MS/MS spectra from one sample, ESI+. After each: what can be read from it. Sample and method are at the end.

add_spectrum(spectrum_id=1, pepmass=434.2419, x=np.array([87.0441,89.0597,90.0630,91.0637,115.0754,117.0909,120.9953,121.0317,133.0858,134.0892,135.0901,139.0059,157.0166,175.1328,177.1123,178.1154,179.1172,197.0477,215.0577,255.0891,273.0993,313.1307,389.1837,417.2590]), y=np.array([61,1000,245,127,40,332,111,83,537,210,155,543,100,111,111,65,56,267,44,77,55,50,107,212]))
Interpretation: Losses from the precursor: C2H7N to 389.1837. Low-mass fragments fit 133.0858 C6H13O3+, 117.0909 C6H13O2+, 89.0597 C4H9O2+, 87.0441 C4H7O2+. Possible markers: 133.0858 (polyethylene glycol unit), 89.0597 (polyethylene glycol unit). Formula candidates: C19H37N3O6P+ (66% of fragment height). Retention time: 231 s.

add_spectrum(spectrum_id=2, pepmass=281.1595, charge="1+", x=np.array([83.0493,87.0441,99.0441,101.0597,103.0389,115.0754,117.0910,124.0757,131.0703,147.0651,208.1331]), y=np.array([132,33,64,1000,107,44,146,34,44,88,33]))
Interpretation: Ion C12H25O7+, likely [M+H]+ of C12H24O7; structure open. Confidence 0.87. Retention time: 231 s.
Annotated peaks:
- 83.0493 = C5H7O+
- 99.0441 = C5H7O2+
- 101.0597 = C5H9O2+
- 103.0389 = C4H7O3+
- 115.0754 = C6H11O2+
- 117.0910 = C6H13O2+
- 131.0703 = C6H11O3+
- 147.0651 = C6H11O4+

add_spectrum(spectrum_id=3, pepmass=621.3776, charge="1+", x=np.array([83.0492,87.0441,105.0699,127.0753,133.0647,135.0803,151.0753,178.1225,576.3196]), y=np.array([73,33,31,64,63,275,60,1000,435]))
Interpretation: Losses from the precursor: C2H7N to 576.3196. Low-mass fragments fit 135.0803 C9H11O+, 127.0753 C7H11O2+, 83.0492 C5H7O+. Retention time: 232 s.

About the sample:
Source given for the study: environmental samples
MS platform: Q Exactive
Preparation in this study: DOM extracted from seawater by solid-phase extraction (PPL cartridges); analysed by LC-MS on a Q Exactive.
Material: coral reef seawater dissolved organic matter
Setting: coral reef
Extract: solid-phase extraction (PPL)
Method: Q Exactive LC-MS
Dataset: DOM - Curacao Coral Reef
